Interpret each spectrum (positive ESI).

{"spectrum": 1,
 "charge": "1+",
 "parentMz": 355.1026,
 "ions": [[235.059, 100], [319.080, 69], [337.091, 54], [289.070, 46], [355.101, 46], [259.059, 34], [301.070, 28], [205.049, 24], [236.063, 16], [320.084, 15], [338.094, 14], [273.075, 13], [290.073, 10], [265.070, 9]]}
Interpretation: [M+H]+ of C16H18O9; a weak lead is Biflorin, Cc1cc(=O)c2c(O)c(C3OC(CO)C(O)C(O)C3O)c(O)cc2o1 or something close to it. (p = 0.52). RT 160 s.
Assigned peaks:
- m/z 205.049 C11H9O4+
- m/z 235.059 C12H11O5+
- m/z 259.059 C14H11O5+
- m/z 265.070 C13H13O6+
- m/z 273.075 C15H13O5+
- m/z 289.070 C15H13O6+
- m/z 301.070 C16H13O6+
- m/z 319.080 C16H15O7+
- m/z 337.091 C16H17O8+
- m/z 355.101 C16H19O9+ precursor
Ranked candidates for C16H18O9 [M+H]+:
- Biflorin, Cc1cc(=O)c2c(O)c(C3OC(CO)C(O)C(O)C3O)c(O)cc2o1: 37%
- Isobiflorin, Cc1cc(=O)c2c(O)cc(O)c(C3OC(CO)C(O)C(O)C3O)c2o1: 21%
- something else: 42%

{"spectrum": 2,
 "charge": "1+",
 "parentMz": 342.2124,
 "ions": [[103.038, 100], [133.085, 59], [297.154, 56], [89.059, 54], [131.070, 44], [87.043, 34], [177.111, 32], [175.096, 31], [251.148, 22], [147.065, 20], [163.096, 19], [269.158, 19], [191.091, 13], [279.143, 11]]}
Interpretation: [M+NH4]+ of C14H28O8; a weak lead is CCOC(=O)COCCOCCOCCOCCOCCO or something close to it. (p = 0.51). RT 160 s.
Assigned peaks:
- m/z 87.043 C4H7O2+
- m/z 89.059 C4H9O2+
- m/z 103.038 C4H7O3+
- m/z 131.070 C6H11O3+
- m/z 147.065 C6H11O4+
- m/z 163.096 C7H15O4+
- m/z 175.096 C8H15O4+
- m/z 177.111 C8H17O4+
- m/z 251.148 C11H23O6+
- m/z 269.158 C11H25O7+
- m/z 279.143 C12H23O7+
- m/z 297.154 C12H25O8+
Ranked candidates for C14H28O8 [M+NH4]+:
- CCOC(=O)COCCOCCOCCOCCOCCO: 42%
- something else: 58%

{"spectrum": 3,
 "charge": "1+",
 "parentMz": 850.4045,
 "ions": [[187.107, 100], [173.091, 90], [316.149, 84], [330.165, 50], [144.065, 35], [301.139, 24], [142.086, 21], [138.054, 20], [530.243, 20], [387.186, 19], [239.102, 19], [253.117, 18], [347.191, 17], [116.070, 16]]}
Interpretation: C35H60N7O17+; most likely C35H59N7O17 as [M+H]+. No structure assigned. Class: Carboxylic acids and derivatives. (p = 0.86). RT 165 s.
Assigned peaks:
- m/z 116.070 C5H10NO2+
- m/z 138.054 C7H8NO2+
- m/z 142.086 C7H12NO2+
- m/z 144.065 C6H10NO3+
- m/z 173.091 C7H13N2O3+
- m/z 187.107 C8H15N2O3+
- m/z 239.102 C11H15N2O4+
- m/z 253.117 C12H17N2O4+
- m/z 347.191 C14H27N4O6+
- m/z 387.186 C16H27N4O7+

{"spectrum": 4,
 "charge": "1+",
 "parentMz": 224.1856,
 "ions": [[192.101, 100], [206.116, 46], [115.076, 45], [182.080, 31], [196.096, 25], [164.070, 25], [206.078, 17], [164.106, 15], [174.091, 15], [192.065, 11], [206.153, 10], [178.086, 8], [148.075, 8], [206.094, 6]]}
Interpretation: Tentative composition C10H26NO4+. The call may need more than this one scan. RT 166 s.

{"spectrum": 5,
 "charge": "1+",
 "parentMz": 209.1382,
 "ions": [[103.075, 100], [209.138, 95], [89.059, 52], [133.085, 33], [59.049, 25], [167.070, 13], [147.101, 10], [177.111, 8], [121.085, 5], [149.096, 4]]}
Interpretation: [M+H]+ of C9H20O5, probably COCCOCCOCCOCCO. Class: Organooxygen compounds. (p = 0.80). RT 168 s.
Assigned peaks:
- m/z 59.049 C3H7O+
- m/z 89.059 C4H9O2+
- m/z 103.075 C5H11O2+ (piece *CCOCCOC)
- m/z 121.085 C5H13O3+
- m/z 147.101 C7H15O3+ (piece *CCOCCOCCOC)
- m/z 177.111 C8H17O4+
- m/z 209.138 C9H21O5+ precursor
Ranked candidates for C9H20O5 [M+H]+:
- COCCOCCOCCOCCO: 80%
- something else: 20%

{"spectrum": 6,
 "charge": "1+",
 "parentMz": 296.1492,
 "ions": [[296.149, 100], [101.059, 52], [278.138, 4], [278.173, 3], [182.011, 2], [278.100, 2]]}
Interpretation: Tentative composition C15H22NO5+. (p = 0.82). RT 169 s.
Assigned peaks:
- m/z 101.059 C5H9O2+
- m/z 278.138 C15H20NO4+
- m/z 296.149 C15H22NO5+ precursor

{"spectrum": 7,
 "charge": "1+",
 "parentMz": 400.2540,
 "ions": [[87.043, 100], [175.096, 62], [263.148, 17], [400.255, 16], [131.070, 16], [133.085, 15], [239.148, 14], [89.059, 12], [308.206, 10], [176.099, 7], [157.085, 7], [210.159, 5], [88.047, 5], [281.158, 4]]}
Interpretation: C17H38NO9+; most likely C17H34O9 as [M+NH4]+. No structure assigned. (p = 0.80). RT 171 s.
Assigned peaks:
- m/z 87.043 C4H7O2+
- m/z 89.059 C4H9O2+
- m/z 131.070 C6H11O3+
- m/z 157.085 C8H13O3+
- m/z 175.096 C8H15O4+
- m/z 239.148 C10H23O6+
- m/z 281.158 C12H25O7+
- m/z 308.206 C14H30NO6+
- m/z 400.255 C17H38NO9+ precursor

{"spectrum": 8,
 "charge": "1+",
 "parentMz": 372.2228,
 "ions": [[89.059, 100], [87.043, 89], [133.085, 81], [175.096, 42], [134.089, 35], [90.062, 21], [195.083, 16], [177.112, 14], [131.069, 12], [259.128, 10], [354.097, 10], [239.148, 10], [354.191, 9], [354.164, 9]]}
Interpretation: C15H34NO9+; most likely C15H30O9 as [M+NH4]+. No structure assigned. (p = 0.76). RT 171 s.
Assigned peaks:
- m/z 87.043 C4H7O2+
- m/z 89.059 C4H9O2+
- m/z 131.069 C6H11O3+
- m/z 175.096 C8H15O4+
- m/z 177.112 C8H17O4+
- m/z 239.148 C10H23O6+
Ranked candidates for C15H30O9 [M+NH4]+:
- O=C(O)CCOCCOCCOCCOCCOCCOCCO: 29%
- something else: 71%

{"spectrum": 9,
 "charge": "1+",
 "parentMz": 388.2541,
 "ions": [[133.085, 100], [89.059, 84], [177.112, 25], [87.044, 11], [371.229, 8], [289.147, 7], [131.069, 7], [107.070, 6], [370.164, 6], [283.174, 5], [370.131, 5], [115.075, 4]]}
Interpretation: [M+NH4]+ of C16H34O9, probably Octaethylene glycol, OCCOCCOCCOCCOCCOCCOCCOCCO. (p = 0.89). RT 174 s.
Assigned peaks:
- m/z 87.044 C4H7O2+
- m/z 89.059 C4H9O2+ (piece *CCOCCO)
- m/z 107.070 C4H11O3+ (piece *OCCOCCO)
- m/z 115.075 C6H11O2+
- m/z 131.069 C6H11O3+
- m/z 177.112 C8H17O4+ (piece *CCOCCOCCOCCO)
- m/z 283.174 C12H27O7+ (piece *OCCOCCOCCOCCOCCOCCO)
Ranked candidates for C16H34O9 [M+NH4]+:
- Octaethylene glycol, OCCOCCOCCOCCOCCOCCOCCOCCO: 89%
- something else: 11%

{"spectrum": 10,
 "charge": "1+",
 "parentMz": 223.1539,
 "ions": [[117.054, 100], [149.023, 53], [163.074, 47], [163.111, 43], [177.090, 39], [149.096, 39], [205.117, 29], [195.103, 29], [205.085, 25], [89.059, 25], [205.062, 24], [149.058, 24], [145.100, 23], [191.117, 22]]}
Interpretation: Small ions: 89.059 C4H9O2+. RT 176 s.

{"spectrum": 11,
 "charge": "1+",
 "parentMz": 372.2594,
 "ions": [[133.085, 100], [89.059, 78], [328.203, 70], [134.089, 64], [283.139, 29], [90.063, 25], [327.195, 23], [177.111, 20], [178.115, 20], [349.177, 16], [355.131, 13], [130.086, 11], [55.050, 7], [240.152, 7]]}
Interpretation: Tentatively CCOCCOCCOCCOCCOCCOCCOCCO (C16H34O8, [M+NH4]+). Some main peaks are unassigned, so the spectrum may be mixed. RT 177 s.

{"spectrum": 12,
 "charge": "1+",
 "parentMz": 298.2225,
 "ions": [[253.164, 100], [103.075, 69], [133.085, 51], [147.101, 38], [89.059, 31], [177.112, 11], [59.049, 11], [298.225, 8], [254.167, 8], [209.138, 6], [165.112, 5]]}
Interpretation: Tentative composition C13H32NO6+. (p = 0.57). RT 179 s.
Assigned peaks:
- m/z 59.049 C3H7O+
- m/z 89.059 C4H9O2+
- m/z 103.075 C5H11O2+
- m/z 147.101 C7H15O3+
- m/z 165.112 C7H17O4+
- m/z 209.138 C9H21O5+
- m/z 253.164 C11H25O6+

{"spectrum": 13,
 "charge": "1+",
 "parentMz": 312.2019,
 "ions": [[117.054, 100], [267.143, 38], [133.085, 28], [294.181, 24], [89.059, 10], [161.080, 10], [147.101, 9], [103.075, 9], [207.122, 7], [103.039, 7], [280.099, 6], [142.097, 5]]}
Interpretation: C13H30NO7+; most likely C13H26O7 as [M+NH4]+. No structure assigned. (p = 0.89). RT 182 s.
Assigned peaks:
- m/z 89.059 C4H9O2+
- m/z 103.039 C4H7O3+
- m/z 103.075 C5H11O2+
- m/z 117.054 C5H9O3+
- m/z 147.101 C7H15O3+
- m/z 161.080 C7H13O4+
- m/z 207.122 C9H19O5+
- m/z 267.143 C11H23O7+
Ranked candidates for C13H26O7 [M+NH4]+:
- CCOCCOCCOCCOCCOCC(=O)OC: 8%
- CCOC(=O)CCOCCOCCOCCOCCO: 7%
- something else: 85%

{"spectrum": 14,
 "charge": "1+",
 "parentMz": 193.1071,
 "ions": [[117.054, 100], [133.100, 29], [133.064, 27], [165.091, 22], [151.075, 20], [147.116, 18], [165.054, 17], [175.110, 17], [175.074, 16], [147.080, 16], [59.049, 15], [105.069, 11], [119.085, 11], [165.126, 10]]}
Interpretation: The ion is C8H17O5+. A better scan would help confirm this. RT 185 s.

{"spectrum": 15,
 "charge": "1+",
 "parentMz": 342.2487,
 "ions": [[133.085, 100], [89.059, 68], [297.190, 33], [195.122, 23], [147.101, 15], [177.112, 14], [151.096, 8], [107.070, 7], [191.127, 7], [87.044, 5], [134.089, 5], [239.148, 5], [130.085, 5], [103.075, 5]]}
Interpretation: C15H36NO7+; most likely C15H32O7 as [M+NH4]+. No structure assigned. (p = 0.77). RT 186 s.
Assigned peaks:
- m/z 87.044 C4H7O2+
- m/z 89.059 C4H9O2+
- m/z 103.075 C5H11O2+
- m/z 107.070 C4H11O3+
- m/z 147.101 C7H15O3+
- m/z 151.096 C6H15O4+
- m/z 177.112 C8H17O4+
- m/z 195.122 C8H19O5+
- m/z 239.148 C10H23O6+
- m/z 297.190 C13H29O7+

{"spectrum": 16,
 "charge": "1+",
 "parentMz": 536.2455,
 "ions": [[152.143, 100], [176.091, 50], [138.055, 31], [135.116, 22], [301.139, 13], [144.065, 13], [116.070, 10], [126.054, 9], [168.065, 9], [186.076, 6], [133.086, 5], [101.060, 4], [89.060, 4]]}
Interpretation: Small ions: 152.143 C10H18N+, 144.065 C6H10NO3+, 138.055 C7H8NO2+, 135.116 C10H15+, 126.054 C6H8NO2+, 116.070 C5H10NO2+. RT 190 s.

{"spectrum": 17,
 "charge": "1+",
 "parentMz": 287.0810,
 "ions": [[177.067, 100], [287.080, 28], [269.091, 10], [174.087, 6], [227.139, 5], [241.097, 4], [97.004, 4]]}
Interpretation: Tentative composition C9H21O6P2+. A better scan would help confirm this. (p = 0.73). RT 191 s.
Assigned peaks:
- m/z 97.004 CH6O3P+
- m/z 177.067 C7H14O3P+
- m/z 287.080 C9H21O6P2+ precursor
Ranked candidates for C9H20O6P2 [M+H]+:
- CCC1(COP(C)(=O)OC)COP(C)(=O)OC1: 24%
- COP1(=O)OC(C)(P(=O)(OC)OC)CC1(C)C: 7%
- CCC1(COP(C)(=O)CO)COP(C)(=O)OC1: 4%
- something else: 65%

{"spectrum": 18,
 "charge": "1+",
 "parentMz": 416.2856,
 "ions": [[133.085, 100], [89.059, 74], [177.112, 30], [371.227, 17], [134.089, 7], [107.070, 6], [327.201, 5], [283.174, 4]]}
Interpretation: C18H42NO9+; most likely C18H38O9 as [M+NH4]+. No structure assigned. Class: Organooxygen compounds. (p = 0.84). RT 193 s.
Assigned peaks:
- m/z 89.059 C4H9O2+
- m/z 107.070 C4H11O3+
- m/z 177.112 C8H17O4+
- m/z 283.174 C12H27O7+
- m/z 327.201 C14H31O8+
- m/z 371.227 C16H35O9+
Ranked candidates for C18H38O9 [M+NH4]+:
- 3,6,9,12,15,18,21,24-octaoxahexacosan-1-ol, CCOCCOCCOCCOCCOCCOCCOCCOCCO: 41%
- something else: 59%

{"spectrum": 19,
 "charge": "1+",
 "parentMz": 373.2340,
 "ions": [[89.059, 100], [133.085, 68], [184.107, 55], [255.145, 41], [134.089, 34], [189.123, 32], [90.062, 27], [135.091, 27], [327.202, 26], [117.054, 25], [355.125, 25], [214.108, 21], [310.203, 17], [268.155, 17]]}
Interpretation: Small ions: 135.091 C8H11N2+, 117.054 C5H9O3+, 89.059 C4H9O2+. RT 195 s.

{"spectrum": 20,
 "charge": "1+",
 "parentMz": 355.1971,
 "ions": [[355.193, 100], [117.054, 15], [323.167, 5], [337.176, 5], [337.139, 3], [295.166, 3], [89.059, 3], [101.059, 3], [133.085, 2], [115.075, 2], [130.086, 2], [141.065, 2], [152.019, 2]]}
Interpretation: Small ions: 141.065 C6H9N2O2+, 130.086 C6H12NO2+, 117.054 C5H9O3+, 115.075 C6H11O2+, 101.059 C5H9O2+, 89.059 C4H9O2+. RT 195 s.

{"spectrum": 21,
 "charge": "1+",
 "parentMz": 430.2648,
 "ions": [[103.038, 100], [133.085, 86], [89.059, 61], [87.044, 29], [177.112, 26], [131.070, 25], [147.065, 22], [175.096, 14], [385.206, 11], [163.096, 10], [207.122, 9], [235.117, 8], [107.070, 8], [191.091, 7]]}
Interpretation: Tentatively CCOC(=O)COCCOCCOCCOCCOCCOCCOCCO (C18H36O10, [M+NH4]+). Class: Carboxylic acids and derivatives. (p = 0.68). RT 197 s.
Assigned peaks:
- m/z 87.044 C4H7O2+
- m/z 89.059 C4H9O2+
- m/z 103.038 C4H7O3+
- m/z 107.070 C4H11O3+
- m/z 131.070 C6H11O3+
- m/z 147.065 C6H11O4+
- m/z 163.096 C7H15O4+
- m/z 175.096 C8H15O4+
- m/z 177.112 C8H17O4+
- m/z 191.091 C8H15O5+
- m/z 207.122 C9H19O5+
- m/z 235.117 C10H19O6+
- m/z 385.206 C16H33O10+
Ranked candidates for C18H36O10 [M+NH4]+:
- CCOC(=O)COCCOCCOCCOCCOCCOCCOCCO: 68%
- COC(=O)CCOCCOCCOCCOCCOCCOCCOCCO: 5%
- something else: 27%

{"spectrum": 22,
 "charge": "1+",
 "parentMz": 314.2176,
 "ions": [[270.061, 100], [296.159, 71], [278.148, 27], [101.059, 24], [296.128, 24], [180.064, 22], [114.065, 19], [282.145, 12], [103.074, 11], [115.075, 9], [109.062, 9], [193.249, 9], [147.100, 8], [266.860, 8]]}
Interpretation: Tentative composition C13H32NO7+. A better scan would help confirm this. RT 199 s.

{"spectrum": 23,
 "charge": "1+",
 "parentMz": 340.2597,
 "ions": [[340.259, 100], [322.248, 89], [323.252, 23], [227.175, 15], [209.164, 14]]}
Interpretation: [M+H]+ of C18H33N3O3, probably O=C1CCCCCNC(=O)CCCCCNC(=O)CCCCCN1. Class: Lactams. (p = 0.75). RT 201 s.
Assigned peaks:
- m/z 209.164 C12H21N2O+
- m/z 227.175 C12H23N2O2+
- m/z 322.248 C18H32N3O2+
- m/z 340.259 C18H34N3O3+ precursor
Ranked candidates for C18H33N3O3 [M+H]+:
- O=C1CCCCCNC(=O)CCCCCNC(=O)CCCCCN1: 75%
- something else: 25%

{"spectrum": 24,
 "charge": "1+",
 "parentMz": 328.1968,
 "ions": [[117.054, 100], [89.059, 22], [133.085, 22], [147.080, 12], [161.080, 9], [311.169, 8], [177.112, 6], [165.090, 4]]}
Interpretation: [M+NH4]+ of C13H26O8, probably COC(=O)COCCOCCOCCOCCOCCO. Class: Carboxylic acids and derivatives. (p = 0.72). RT 204 s.
Assigned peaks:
- m/z 89.059 C4H9O2+ (piece *CCOCCO)
- m/z 117.054 C5H9O3+
- m/z 147.080 C10H11O+
- m/z 161.080 C7H13O4+
- m/z 165.090 C10H13O2+
- m/z 177.112 C8H17O4+ (piece *CCOCCOCCOCCO)
- m/z 311.169 C13H27O8+
Ranked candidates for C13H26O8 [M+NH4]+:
- COC(=O)COCCOCCOCCOCCOCCO: 72%
- something else: 28%

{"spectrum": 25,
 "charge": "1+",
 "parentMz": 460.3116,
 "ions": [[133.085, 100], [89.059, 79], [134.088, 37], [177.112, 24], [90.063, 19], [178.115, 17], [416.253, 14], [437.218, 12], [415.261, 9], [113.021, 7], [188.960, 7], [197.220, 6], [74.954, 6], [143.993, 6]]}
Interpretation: C20H46NO10+; most likely C20H42O10 as [M+NH4]+. No structure assigned. Class: Organooxygen compounds. (p = 0.82). RT 207 s.
Assigned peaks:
- m/z 89.059 C4H9O2+
- m/z 177.112 C8H17O4+
Ranked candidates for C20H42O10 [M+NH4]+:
- OCCOCCOCCOCCOCCCCOCCOCCOCCOCCO: 45%
- PEG-10EO, CCOCCOCCOCCOCCOCCOCCOCCOCCOCCO: 7%
- something else: 48%

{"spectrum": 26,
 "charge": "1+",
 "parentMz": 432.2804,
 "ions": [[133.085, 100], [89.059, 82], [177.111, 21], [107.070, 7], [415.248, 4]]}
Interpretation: [M+NH4]+ of C18H38O10, probably Nonaethylene glycol, OCCOCCOCCOCCOCCOCCOCCOCCOCCO. Class: Organooxygen compounds. (p = 0.88). RT 207 s.
Assigned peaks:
- m/z 89.059 C4H9O2+ (piece *CCOCCO)
- m/z 107.070 C4H11O3+ (piece *OCCOCCO)
- m/z 177.111 C8H17O4+ (piece *CCOCCOCCOCCO)
Ranked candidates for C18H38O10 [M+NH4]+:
- Nonaethylene glycol, OCCOCCOCCOCCOCCOCCOCCOCCOCCO: 88%
- something else: 12%

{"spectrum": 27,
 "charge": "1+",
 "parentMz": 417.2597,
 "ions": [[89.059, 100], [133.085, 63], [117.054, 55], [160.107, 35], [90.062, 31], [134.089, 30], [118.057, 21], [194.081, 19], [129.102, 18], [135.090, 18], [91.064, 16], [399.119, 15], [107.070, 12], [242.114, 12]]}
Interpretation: Small ions: 160.107 C6H14N3O2+, 129.102 C6H13N2O+, 117.054 C5H9O3+, 107.070 C4H11O3+, 89.059 C4H9O2+. Tentative formulas, best first: C20H37N2O7+ (59% of fragment height). RT 209 s.

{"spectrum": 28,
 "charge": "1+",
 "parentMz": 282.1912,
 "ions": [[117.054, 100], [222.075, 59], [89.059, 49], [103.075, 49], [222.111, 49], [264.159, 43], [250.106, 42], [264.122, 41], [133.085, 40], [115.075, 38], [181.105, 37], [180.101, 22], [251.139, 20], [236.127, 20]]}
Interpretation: The ion is C12H28NO6+. RT 212 s.

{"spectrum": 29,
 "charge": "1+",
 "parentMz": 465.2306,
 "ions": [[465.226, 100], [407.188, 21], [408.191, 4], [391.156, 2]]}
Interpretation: Tentative composition C19H38NaO11+. Another ion of the same compound would help confirm this. (p = 0.67). RT 213 s.
Assigned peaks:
- m/z 391.156 C15H28NaO10+
- m/z 407.188 C16H32NaO10+
- m/z 465.226 C19H38NaO11+ precursor

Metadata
Source given for the study: environmental samples
Instrument: LTQ Orbitrap Elite
Preparation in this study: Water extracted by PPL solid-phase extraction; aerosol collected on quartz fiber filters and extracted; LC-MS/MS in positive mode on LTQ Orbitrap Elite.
Site: Tijuana River
Extract: PPL solid-phase extraction
Method: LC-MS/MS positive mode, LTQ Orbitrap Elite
Latitude and longitude as deposited: 32.55 N, 117.08 W
Material: seawater or river water
Setting: river water (Tijuana River)
Title: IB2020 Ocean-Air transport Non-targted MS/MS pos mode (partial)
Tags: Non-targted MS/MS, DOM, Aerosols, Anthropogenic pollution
